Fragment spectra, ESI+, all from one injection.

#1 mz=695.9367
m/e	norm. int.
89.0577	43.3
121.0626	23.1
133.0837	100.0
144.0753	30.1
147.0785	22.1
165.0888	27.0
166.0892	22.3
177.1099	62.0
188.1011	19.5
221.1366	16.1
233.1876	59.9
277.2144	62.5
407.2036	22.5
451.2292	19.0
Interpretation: Low-mass fragments fit 89.0577 C4H9O2+. Possible markers: 89.0577 (polyethylene glycol unit). No confident formula. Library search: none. RT = 6.5 min

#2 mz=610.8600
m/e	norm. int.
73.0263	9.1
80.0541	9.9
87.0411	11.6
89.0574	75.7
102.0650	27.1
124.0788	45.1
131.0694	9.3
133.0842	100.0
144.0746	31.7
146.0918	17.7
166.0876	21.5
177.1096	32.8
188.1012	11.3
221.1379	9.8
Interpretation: Low-mass fragments fit 144.0746 C5H10N3O2+, 131.0694 C6H11O3+. No confident formula. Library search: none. RT = 5.0 min

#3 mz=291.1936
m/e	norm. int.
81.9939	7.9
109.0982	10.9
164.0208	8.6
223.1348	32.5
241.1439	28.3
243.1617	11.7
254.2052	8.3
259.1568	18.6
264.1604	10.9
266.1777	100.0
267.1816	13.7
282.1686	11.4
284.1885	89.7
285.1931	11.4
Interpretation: Tentative composition C18H27O3+. This spectrum alone may not be enough to confirm it. Some main peaks are unassigned, so the spectrum may be mixed. RT = 6.3 min

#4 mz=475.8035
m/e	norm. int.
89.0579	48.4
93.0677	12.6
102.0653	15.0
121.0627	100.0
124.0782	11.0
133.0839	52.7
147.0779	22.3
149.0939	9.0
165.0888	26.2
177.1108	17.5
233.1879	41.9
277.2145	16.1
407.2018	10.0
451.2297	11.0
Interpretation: Low-mass fragments fit 89.0579 C4H9O2+. Possible markers: 89.0579 (polyethylene glycol unit). No confident formula. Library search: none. RT = 6.6 min

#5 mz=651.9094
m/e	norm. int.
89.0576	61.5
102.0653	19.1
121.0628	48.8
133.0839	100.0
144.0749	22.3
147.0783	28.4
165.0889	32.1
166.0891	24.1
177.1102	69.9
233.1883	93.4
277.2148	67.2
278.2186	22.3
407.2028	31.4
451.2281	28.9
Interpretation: Low-mass fragments fit 144.0749 C5H10N3O2+. No confident formula. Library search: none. RT = 6.5 min

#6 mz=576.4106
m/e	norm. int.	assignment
89.0575	46.9
121.0627	50.8	C8H9O+
133.0839	88.3
147.0785	19.6	C10H11O+
149.0943	15.0	C10H13O+
165.0891	48.7	C10H13O2+
177.1108	34.4
209.1150	23.3	C12H17O3+
233.1884	76.6	C16H25O+
277.2144	100.0	C18H29O2+
278.2184	20.8
321.2402	18.3
447.2568	26.7	C22H39O9+ (loss of C8H19N)
559.3847	31.6
Interpretation: [M+NH4]+ of C30H54O9; best candidate, uncertain: Anapoe-X-114, CC(C)(C)CC(C)(C)c1ccc(OCCOCCOCCOCCOCCOCCOCCOCCO)cc1. Class: Benzene and substituted derivatives. (p = 0.59). RT = 6.7 min.
Structure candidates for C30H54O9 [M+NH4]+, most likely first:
  Anapoe-X-114, CC(C)(C)CC(C)(C)c1ccc(OCCOCCOCCOCCOCCOCCOCCOCCO)cc1: 0.59
  none of these: 0.41

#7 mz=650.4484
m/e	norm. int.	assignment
89.0578	39.7	C4H9O2+
121.0617	14.4
133.0841	82.3
147.0783	12.9	C10H11O+
163.1121	11.8
165.0889	20.9	C10H13O2+
177.1097	28.3
219.1719	50.1	C15H23O+
263.1979	100.0	C17H27O2+
264.2024	11.5
307.2255	12.8	C19H31O3+
633.4201	19.6
634.4204	10.8
650.4451	18.1	C33H64NO11+ precursor
Interpretation: Tentatively CCCCCCCCOc1ccc(COCCOCCOCCOCCOCCOCCOCCOCCOCCO)cc1 or a related isomer (C33H60O11, [M+NH4]+). Class: Benzene and substituted derivatives. (p = 0.51). RT = 6.4 min

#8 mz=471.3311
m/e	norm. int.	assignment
89.0578	38.5
121.0628	95.2	C8H9O+
122.0661	8.2
133.0840	39.5
147.0786	34.8	C10H11O+
149.0942	10.1	C10H13O+
165.0892	55.3	C10H13O2+
177.1127	11.4
209.1157	13.8	C12H17O3+
233.1885	100.0	C16H25O+
234.1918	19.8
277.2148	55.0	C18H29O2+ (loss of C8H18O5)
278.2185	11.1
359.2054	10.9
Interpretation: [M+H]+ of C26H46O7; best candidate, uncertain: CC(C)(C)CC(C)(C)c1ccc(OCCOCCOCCOCCOCCOCCO)cc1. Class: Benzene and substituted derivatives. (p = 0.64). RT = 6.6 min.
Structure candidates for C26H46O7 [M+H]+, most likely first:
  CC(C)(C)CC(C)(C)c1ccc(OCCOCCOCCOCCOCCOCCO)cc1: 0.64
  none of these: 0.36

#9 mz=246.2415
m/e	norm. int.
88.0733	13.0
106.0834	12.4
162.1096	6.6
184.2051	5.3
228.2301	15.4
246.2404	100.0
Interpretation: Ion C14H32NO2+, likely [M+H]+ of C14H31NO2; structure open. RT = 4.5 min

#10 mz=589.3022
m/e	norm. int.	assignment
299.1363	8.3	C17H19N2O3+
346.1897	14.4
348.2054	23.8
349.2092	6.8
392.1950	14.0
405.2016	8.0	C26H29O4+ (loss of C7H12N4O2)
406.2115	22.0	C29H28NO+ (loss of C4H13N3O5)
421.2361	23.0
447.2118	6.9	C28H31O5+ (loss of C5H10N4O)
464.2169	100.0	C31H30NO3+ (loss of C2H11N3O3)
465.2234	91.2	C28H33O6+ (loss of C5H8N4)
466.2295	41.9
467.2342	8.5
589.3015	31.2	C33H41N4O6+ precursor
Interpretation: Ion C33H41N4O6+, likely [M+H]+ of C33H40N4O6; structure open. Class: Tetrapyrroles and derivatives. (p = 0.87). RT = 4.6 min.
Structure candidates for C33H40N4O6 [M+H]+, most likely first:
  CC=C1C(=CC2=NC(=Cc3[nH]c(CC4NC(=O)C(CC)=C4C)c(C)c3CCC(=O)O)C(CCC(=O)O)=C2C)NC(=O)C1C (in silico): 0.13
  none of these: 0.87

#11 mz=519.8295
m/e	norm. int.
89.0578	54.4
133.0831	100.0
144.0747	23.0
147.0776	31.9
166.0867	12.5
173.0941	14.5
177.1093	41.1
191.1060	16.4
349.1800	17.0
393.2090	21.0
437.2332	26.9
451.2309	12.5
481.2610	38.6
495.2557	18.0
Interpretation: Low-mass fragments fit 144.0747 C5H10N3O2+, 89.0578 C4H9O2+. Possible markers: 89.0578 (polyethylene glycol unit). No confident formula. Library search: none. RT = 6.2 min

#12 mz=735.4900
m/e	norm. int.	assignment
89.0577	43.0	C4H9O2+
121.0627	21.6	C8H9O+
133.0838	89.4
147.0785	21.5	C10H11O+
149.0939	10.4	C10H13O+
165.0891	25.4	C10H13O2+
175.0949	10.2	C8H15O4+
177.1104	38.1
233.1883	79.6	C16H25O+
234.1918	14.6
259.2040	12.0	C18H27O+
277.2146	100.0	C18H29O2+
278.2183	21.6
321.2413	11.7	C20H33O3+
Interpretation: Tentatively CCCCCCCCc1ccc(OCCOCCOCCOCCOCCOCCOCCOCCOCCOCCOCCOCCO)cc1 or a related isomer (C38H70O13, [M+H]+). (p = 0.51). RT = 6.6 min.
Structure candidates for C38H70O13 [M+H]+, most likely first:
  CC(C)(C)CC(C)(C)c1ccc(OCCOCCOCCOCCOCCOCCOCCOCCOCCOCCOCCOCCO)cc1: 0.30
  CCCCCCCCc1ccc(OCCOCCOCCOCCOCCOCCOCCOCCOCCOCCOCCOCCO)cc1: 0.16
  none of these: 0.54

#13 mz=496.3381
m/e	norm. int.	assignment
89.0578	65.0
121.0624	95.9	C8H9O+
133.0844	100.0
147.0788	41.8	C10H11O+
149.0938	23.7	C10H13O+
165.0890	46.7	C10H13O2+
177.1107	52.8
184.0712	22.3	C5H15NO4P+
233.1878	98.3	C16H25O+
277.2142	58.3
407.2024	52.2
451.2307	51.2
493.3118	95.2
494.3170	43.2
Interpretation: Tentative composition C24H51NO7P+. Class: Glycerophospholipids. (p = 0.62). RT = 6.5 min

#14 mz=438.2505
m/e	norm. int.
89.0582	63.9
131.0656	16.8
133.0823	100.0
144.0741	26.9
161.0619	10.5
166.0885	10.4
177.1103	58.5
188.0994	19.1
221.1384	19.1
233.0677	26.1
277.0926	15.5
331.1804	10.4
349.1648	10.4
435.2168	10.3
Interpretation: Low-mass fragments fit 144.0741 C5H10N3O2+, 89.0582 C4H9O2+. Possible markers: 89.0582 (polyethylene glycol unit). No confident formula. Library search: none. RT = 4.1 min

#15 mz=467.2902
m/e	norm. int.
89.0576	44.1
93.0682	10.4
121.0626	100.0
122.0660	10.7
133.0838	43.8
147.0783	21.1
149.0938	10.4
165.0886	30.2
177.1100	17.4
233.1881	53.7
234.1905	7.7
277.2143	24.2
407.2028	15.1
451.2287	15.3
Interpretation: No confident formula. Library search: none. RT = 6.6 min

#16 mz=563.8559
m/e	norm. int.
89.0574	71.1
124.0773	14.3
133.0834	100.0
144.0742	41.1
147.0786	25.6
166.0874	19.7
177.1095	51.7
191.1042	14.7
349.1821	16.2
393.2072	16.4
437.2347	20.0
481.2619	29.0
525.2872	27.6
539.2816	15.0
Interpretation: Low-mass fragments fit 144.0742 C5H10N3O2+. No confident formula. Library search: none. RT = 6.2 min

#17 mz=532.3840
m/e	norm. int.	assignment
89.0578	51.0
121.0627	65.1	C8H9O+
133.0837	91.8
147.0786	23.9	C10H11O+
149.0937	16.3	C10H13O+
165.0891	58.1	C10H13O2+
177.1096	34.8
209.1152	27.2	C12H17O3+
233.1881	92.0	C16H25O+
234.1918	20.5
277.2145	100.0	C18H29O2+
278.2180	23.8
403.2310	36.1	C20H35O8+ (loss of C8H19N)
515.3563	34.5	C28H51O8+ (loss of NH3)
Interpretation: [M+NH4]+ of C28H50O8, probably CC(C)(C)CC(C)(C)c1ccc(OCCOCCOCCOCCOCCOCCOCCO)cc1. Class: Benzene and substituted derivatives. (p = 0.76). RT = 6.7 min.
Structure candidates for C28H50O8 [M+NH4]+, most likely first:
  CC(C)(C)CC(C)(C)c1ccc(OCCOCCOCCOCCOCCOCCOCCO)cc1: 0.76
  none of these: 0.24

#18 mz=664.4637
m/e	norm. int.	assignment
87.0420	12.5	C4H7O2+
89.0574	40.3
131.0676	13.3
133.0836	100.0
134.0871	8.6
147.0787	10.3	C10H11O+
175.0949	11.0	C8H15O4+
177.1100	49.8
209.1162	8.1	C12H17O3+
221.1358	12.0	C10H21O5+
525.2853	8.1
632.3809	18.3
632.8736	12.8
640.3585	8.2
Interpretation: Tentative composition C34H66NO11+. This scan alone may not settle the call. (p = 0.77). RT = 6.1 min.
Structure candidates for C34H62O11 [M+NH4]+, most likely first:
  Oxtoxynol-10, CC(C)(C)CC(C)(C)c1ccc(OCCOCCOCCOCCOCCOCCOCCOCCOCCOCCO)cc1: 0.11
  CC(C)(C)c1ccc(OCCOCCOCCOCCOCCOCCOCCOCCOCCOCCO)c(C(C)(C)C)c1: 0.04
  CCCCCCCCc1ccc(OCCOCCOCCOCCOCCOCCOCCOCCOCCOCCO)cc1: 0.03
  none of these: 0.82

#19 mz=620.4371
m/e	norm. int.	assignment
89.0579	49.5	C4H9O2+
121.0625	36.6	C8H9O+
133.0838	100.0
147.0783	27.4	C10H11O+
165.0888	50.9	C10H13O2+
177.1110	46.7
209.1150	21.0	C12H17O3+
233.1883	45.7	C16H25O+
277.2151	100.0	C18H29O2+
278.2186	19.1
491.2842	22.2
540.0051	37.6
603.4078	44.1	C32H59O10+ (loss of NH3)
620.4362	24.5	C32H62NO10+ precursor
Interpretation: Tentatively CCCCCCCCc1ccc(OCCOCCOCCOCCOCCOCCOCCOCCOCCO)cc1 or a related isomer (C32H58O10, [M+NH4]+). Class: Benzene and substituted derivatives. (p = 0.52). RT = 6.7 min.
Structure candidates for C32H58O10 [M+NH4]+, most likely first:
  Igepal CA, CC(C)(C)CC(C)(C)c1ccc(OCCOCCOCCOCCOCCOCCOCCOCCOCCO)cc1: 0.30
  CCCCCCCCc1ccc(OCCOCCOCCOCCOCCOCCOCCOCCOCCO)cc1: 0.14
  none of these: 0.56

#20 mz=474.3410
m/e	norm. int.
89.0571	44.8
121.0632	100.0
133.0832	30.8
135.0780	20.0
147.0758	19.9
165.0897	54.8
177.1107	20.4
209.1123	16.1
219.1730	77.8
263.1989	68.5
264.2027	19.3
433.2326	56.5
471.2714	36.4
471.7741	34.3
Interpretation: Composition C25H48NO7+; not identified further. This scan alone may not settle the call. Some main peaks are unassigned, so the spectrum may be mixed. RT = 6.4 min

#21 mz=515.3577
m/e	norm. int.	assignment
89.0578	40.3
121.0628	64.7	C8H9O+
122.0665	6.1
133.0840	45.2
147.0786	31.1	C10H11O+
149.0943	11.1	C10H13O+
163.1099	6.1	C11H15O+
165.0891	43.6	C10H13O2+
177.1120	12.6
209.1154	11.6	C12H17O3+
233.1885	100.0	C16H25O+
234.1921	18.9
277.2148	62.8	C18H29O2+
278.2183	13.4
Interpretation: [M+H]+ of C28H50O8; best candidate, uncertain: CC(C)(C)CC(C)(C)c1ccc(OCCOCCOCCOCCOCCOCCOCCO)cc1. Class: Benzene and substituted derivatives. (p = 0.65). RT = 6.6 min.
Structure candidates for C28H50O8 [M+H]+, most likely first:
  CC(C)(C)CC(C)(C)c1ccc(OCCOCCOCCOCCOCCOCCOCCO)cc1: 0.65
  CCCCCCCCc1ccc(OCCOCCOCCOCCOCCOCCOCCO)cc1: 0.03
  none of these: 0.32

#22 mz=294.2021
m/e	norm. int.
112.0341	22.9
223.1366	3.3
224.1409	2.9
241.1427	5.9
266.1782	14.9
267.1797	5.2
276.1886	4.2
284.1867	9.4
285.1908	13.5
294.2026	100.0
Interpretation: Composition C15H29NNaO3+; not identified further. RT = 6.2 min

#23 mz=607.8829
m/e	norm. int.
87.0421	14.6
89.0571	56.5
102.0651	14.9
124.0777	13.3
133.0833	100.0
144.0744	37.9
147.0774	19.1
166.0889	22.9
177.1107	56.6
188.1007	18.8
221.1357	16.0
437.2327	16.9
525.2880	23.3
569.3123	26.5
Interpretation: Low-mass fragments fit 144.0744 C5H10N3O2+, 87.0421 C4H7O2+. No confident formula. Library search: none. RT = 6.2 min

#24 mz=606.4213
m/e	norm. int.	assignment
89.0577	42.5	C4H9O2+
121.0619	24.0
133.0840	58.0
135.0798	10.8	C9H11O+
147.0786	9.9	C10H11O+
163.1095	14.3	C11H15O+
165.0871	26.5
177.1114	27.2
219.1717	70.6	C15H23O+
220.1735	15.2
263.2001	100.0
289.2125	10.1	C19H29O2+
307.2225	13.8	C19H31O3+
589.3907	13.6	C31H57O10+ (loss of NH3)
Interpretation: Ion C31H60NO10+, likely [M+NH4]+ of C31H56O10; structure open. (p = 0.96). RT = 6.4 min.
Structure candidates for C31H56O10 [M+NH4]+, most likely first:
  CCCCCCCc1ccc(OCCOCCOCCOCCOCCOCCOCCOCCOCCO)cc1 (in silico): 0.11
  CC(C)CC(C)(C)c1ccc(OCCOCCOCCOCCOCCOCCOCCOCCOCCO)cc1 (in silico): 0.06
  none of these: 0.83

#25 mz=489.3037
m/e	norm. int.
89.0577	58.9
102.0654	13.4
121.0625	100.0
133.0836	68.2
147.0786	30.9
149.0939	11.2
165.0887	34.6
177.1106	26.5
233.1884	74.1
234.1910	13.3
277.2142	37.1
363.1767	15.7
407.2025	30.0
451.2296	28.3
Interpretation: Low-mass fragments fit 89.0577 C4H9O2+. Possible markers: 89.0577 (polyethylene glycol unit). Candidate ion formulas, none certain: C25H45O9+ (score 0.39, explains 76%). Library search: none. RT = 6.6 min

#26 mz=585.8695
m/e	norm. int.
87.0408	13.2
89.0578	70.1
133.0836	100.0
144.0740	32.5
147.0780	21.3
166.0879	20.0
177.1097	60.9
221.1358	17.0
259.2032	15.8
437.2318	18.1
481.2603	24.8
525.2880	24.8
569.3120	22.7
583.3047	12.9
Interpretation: Low-mass fragments fit 89.0578 C4H9O2+. Possible markers: 89.0578 (polyethylene glycol unit). No confident formula. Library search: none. RT = 6.2 min

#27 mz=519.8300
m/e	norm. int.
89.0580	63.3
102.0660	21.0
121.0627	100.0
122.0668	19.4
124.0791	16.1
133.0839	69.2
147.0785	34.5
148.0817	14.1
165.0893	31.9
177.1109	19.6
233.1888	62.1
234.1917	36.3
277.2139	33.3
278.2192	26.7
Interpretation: Low-mass fragments fit 89.0580 C4H9O2+. Possible markers: 89.0580 (polyethylene glycol unit). No confident formula. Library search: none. RT = 6.6 min

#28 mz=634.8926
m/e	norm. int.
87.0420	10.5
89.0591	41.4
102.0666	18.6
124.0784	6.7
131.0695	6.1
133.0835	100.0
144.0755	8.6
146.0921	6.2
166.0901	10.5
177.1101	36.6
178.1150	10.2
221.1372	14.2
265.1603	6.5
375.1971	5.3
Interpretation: Low-mass fragments fit 131.0695 C6H11O3+, 89.0591 C4H9O2+, 87.0420 C4H7O2+. Possible markers: 89.0591 (polyethylene glycol unit). No confident formula. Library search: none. RT = 4.2 min

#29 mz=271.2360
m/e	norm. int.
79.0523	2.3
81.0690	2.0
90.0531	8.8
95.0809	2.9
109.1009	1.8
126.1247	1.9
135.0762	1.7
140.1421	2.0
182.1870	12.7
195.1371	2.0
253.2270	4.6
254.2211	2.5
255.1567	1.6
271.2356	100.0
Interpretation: Tentative composition C15H31N2O2+. This scan alone may not settle the call. RT = 4.9 min

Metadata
Sample origin: Homo sapiens
Mass spectrometer: maXis
Preparation in this study: Feces extracted in 50% MeOH with sulfamethazine, diluted 10x, C18 reversed-phase UHPLC on a Bruker maXis Impact QTOF.
Extract: 50% methanol
Treatment: no buffer
Material: feces
Method: C18 RP-UHPLC, Bruker maXis Impact
Clinical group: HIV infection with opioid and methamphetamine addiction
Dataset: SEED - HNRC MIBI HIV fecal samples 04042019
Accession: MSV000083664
